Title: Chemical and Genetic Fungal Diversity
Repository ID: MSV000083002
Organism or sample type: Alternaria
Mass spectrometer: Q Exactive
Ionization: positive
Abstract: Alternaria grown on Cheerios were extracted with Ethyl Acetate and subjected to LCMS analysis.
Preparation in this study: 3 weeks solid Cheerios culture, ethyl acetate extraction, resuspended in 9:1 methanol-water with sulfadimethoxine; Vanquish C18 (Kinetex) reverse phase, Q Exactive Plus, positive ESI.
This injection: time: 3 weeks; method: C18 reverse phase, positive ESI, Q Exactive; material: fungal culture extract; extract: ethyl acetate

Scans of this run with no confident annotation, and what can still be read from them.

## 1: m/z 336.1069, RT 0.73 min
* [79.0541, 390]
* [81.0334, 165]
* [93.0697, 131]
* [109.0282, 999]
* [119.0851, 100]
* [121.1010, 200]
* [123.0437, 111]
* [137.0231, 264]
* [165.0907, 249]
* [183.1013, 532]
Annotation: Tentative composition C16H18NO7+. A better scan would help confirm this. (p = 0.79).
Peak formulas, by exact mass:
- 183.1013: C10H15O3+
- 165.0907: C10H13O2+
- 137.0231: C7H5O3+
- 123.0437: C7H7O2+
- 121.1010: C9H13+
- 119.0851: C9H11+
- 109.0282: C6H5O2+
- 93.0697: C7H9+
- 81.0334: C5H5O+
- 79.0541: C6H7+

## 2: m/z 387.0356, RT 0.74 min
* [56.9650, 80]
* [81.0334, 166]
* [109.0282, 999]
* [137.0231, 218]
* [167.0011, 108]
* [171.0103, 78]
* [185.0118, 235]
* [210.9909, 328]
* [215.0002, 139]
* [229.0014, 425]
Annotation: Low-mass fragments fit 109.0282 C6H5O2+, 81.0334 C5H5O+.

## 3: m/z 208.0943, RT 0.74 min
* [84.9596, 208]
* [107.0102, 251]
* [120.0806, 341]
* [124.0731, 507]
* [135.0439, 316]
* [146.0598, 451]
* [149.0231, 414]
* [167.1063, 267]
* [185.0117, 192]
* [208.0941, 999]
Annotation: Ion C9H15NNaO3+, likely [M+Na]+ of C9H15NO3; structure open. Another ion of the same compound would help confirm this. (p = 0.72).
Peak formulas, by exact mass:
- 208.0941: precursor
- 135.0439: C8H7O2+ (loss of CH8NNaO)
- 124.0731: C5H11NNaO+ (loss of C4H4O2)
- 120.0806: C8H10N+ (loss of CH5NaO3)
- 107.0102: C4H4NaO2+
